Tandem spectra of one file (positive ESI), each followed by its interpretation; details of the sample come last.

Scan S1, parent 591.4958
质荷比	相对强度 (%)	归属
313.2745	1	C19H37O3+
335.2560	1	C19H36NaO3+
591.4975	100	C35H68NaO5+ precursor
Interpretation: Ion formula probably C35H68NaO5+. Observed at 8.4 min. CE 23.

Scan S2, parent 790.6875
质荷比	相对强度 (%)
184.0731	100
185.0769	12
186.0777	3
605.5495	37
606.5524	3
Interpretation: Lipid SM 40:0;O2 (C45H93N2O6P, [M+H]+); chains and positions are not fixed. What was isolated is the M+1 isotope of that ion. (p = 0.91) The spectrum may be mixed. Observed at 8.4 min. CE 23.

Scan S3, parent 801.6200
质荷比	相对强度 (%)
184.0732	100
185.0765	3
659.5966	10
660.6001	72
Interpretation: Ion formula C45H87NO8P+; adduct and structure open. Class: Glycerophospholipids. What was isolated is the M+1 isotope of that ion. (p = 0.98). Observed at 8.4 min. CE 23.

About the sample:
Organism or sample type: Homo sapiens
Mass spectrometer: Thermo Orbitrap Exploris 240
Preparation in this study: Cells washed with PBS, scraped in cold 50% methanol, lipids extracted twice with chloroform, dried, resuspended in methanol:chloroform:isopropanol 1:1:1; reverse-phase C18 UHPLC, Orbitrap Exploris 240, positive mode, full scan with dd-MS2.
Time: 72 hours post infection
Treatment: mock infection
Strain: HFF-hTERT fibroblasts
Material: cultured fibroblast cells
Run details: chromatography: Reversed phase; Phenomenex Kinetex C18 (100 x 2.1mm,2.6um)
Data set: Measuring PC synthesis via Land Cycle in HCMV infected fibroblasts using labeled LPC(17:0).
